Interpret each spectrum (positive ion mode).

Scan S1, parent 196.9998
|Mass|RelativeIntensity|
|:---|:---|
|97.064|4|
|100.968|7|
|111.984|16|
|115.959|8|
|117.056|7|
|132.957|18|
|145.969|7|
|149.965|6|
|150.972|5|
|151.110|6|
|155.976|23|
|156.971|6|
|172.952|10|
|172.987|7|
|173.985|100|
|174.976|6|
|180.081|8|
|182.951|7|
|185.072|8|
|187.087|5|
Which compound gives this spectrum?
Reads as inorganic or metal-containing ion. A better scan would help confirm this. Elutes at 3.8 min.

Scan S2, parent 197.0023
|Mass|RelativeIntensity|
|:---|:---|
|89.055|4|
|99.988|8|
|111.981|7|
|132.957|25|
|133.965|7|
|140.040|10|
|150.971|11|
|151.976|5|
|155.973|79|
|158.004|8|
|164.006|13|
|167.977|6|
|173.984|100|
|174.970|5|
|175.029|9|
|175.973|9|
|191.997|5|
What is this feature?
Reads as inorganic or metal-containing ion. Elutes at 3.8 min.

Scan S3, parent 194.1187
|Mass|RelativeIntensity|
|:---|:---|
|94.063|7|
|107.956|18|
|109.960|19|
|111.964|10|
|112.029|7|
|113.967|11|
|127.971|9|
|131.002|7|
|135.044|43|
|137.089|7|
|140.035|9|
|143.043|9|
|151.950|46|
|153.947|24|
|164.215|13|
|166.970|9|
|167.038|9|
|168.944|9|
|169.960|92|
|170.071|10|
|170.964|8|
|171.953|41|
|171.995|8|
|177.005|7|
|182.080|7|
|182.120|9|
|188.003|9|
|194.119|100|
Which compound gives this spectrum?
Ion formula probably C11H16NO2+. A better scan would help confirm this. Some main peaks are unassigned, so the spectrum may be mixed. Elutes at 3.8 min.

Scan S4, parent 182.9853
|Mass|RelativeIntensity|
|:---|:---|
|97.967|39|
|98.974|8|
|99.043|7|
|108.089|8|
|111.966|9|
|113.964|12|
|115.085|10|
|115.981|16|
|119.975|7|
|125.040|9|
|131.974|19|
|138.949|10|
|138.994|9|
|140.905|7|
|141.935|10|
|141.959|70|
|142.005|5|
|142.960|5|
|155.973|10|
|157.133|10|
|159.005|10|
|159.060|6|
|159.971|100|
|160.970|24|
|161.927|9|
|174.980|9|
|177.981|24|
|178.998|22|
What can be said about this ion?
Reads as inorganic or metal-containing ion. Elutes at 3.9 min.

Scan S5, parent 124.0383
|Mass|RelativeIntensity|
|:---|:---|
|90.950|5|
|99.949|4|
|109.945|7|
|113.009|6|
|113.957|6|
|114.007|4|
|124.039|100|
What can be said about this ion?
Ion formula probably C6H6NO2+. A better scan would help confirm this. Elutes at 3.9 min.

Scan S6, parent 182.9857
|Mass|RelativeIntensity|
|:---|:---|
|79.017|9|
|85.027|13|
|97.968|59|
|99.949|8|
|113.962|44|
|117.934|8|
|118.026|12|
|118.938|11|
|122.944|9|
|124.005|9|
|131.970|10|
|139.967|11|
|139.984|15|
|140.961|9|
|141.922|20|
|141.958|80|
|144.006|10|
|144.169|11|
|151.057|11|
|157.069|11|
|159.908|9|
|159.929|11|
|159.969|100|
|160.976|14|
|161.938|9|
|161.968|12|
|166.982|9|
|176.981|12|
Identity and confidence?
Reads as inorganic or metal-containing ion. A better scan would help confirm this. Elutes at 3.9 min.

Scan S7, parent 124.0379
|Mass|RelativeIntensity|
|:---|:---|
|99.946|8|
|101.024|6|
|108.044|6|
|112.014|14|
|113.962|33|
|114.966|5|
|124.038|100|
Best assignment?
Ion formula C6H6NO2+; adduct and structure open. A better scan would help confirm this. Elutes at 3.9 min.

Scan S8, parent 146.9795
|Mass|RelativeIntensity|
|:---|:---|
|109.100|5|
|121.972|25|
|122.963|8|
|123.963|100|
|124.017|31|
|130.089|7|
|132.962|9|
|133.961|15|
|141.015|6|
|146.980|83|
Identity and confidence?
Reads as inorganic or metal-containing ion. A better scan would help confirm this. Elutes at 4.0 min.

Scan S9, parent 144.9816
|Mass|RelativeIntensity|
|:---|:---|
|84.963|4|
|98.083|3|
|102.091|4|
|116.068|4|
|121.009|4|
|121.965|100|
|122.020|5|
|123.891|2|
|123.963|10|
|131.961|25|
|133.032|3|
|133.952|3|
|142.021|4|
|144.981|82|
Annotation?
Reads as inorganic or metal-containing ion. Elutes at 4.0 min.

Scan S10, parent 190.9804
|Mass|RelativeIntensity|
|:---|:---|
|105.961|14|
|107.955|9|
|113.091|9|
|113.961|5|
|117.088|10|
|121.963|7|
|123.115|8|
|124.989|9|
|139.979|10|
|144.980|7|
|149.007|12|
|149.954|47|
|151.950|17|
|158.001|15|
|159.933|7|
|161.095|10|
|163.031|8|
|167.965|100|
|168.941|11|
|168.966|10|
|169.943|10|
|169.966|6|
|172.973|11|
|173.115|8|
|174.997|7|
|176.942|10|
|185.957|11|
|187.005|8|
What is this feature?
Reads as inorganic or metal-containing ion. A better scan would help confirm this. Elutes at 4.0 min.

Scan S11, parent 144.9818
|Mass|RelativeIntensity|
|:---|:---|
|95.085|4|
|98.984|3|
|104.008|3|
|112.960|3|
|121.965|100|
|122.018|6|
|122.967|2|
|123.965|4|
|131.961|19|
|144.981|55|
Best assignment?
Reads as inorganic or metal-containing ion. Elutes at 4.1 min.

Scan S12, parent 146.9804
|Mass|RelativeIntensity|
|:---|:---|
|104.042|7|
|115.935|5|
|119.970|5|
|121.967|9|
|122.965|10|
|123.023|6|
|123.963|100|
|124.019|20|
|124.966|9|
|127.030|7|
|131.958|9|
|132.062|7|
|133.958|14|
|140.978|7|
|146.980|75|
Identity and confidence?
Reads as inorganic or metal-containing ion. Elutes at 4.1 min.

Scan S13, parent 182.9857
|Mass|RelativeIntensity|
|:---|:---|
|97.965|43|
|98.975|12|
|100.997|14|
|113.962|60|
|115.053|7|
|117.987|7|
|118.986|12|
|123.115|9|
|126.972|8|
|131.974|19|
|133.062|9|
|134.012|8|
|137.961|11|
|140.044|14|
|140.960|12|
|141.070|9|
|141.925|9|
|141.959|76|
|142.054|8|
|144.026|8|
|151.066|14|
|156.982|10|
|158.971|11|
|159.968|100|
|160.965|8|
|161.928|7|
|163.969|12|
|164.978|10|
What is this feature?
Reads as inorganic or metal-containing ion. A better scan would help confirm this. Elutes at 4.1 min.

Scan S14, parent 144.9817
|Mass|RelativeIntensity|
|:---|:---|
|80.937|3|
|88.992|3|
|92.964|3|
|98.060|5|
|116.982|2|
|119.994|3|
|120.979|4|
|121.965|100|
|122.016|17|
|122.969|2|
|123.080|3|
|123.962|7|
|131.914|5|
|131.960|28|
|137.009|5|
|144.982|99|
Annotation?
Reads as inorganic or metal-containing ion. Elutes at 4.1 min.

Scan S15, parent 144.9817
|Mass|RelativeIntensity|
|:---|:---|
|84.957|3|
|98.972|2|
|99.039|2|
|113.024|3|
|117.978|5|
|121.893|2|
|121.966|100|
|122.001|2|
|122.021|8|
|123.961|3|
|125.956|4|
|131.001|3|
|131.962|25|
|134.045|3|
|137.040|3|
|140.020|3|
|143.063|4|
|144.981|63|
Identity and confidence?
Reads as inorganic or metal-containing ion. Elutes at 4.1 min.

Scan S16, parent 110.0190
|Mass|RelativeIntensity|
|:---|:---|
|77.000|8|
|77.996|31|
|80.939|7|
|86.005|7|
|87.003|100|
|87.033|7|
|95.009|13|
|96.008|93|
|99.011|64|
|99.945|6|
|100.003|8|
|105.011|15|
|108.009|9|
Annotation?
Reads as magnesium adduct ion (MgC2H7O2Na+). Elutes at 4.1 min.

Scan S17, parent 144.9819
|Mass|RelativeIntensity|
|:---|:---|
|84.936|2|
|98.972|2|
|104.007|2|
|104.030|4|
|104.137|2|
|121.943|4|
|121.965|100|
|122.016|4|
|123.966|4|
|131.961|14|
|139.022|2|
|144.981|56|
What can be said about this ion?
Reads as inorganic or metal-containing ion. Elutes at 4.1 min.

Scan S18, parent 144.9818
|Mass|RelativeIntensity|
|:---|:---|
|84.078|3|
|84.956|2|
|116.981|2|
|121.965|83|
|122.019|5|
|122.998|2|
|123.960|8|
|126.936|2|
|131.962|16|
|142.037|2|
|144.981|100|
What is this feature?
Reads as inorganic or metal-containing ion. Elutes at 4.1 min.

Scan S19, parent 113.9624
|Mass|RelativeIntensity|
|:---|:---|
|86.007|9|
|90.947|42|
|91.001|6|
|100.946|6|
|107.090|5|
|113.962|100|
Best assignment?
Reads as inorganic or metal-containing ion. A better scan would help confirm this. Elutes at 4.1 min.

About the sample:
MS platform: maXis
Study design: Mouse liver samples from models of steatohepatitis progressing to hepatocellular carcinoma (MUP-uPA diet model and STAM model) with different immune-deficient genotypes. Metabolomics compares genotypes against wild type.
Sample: run type: blank
Data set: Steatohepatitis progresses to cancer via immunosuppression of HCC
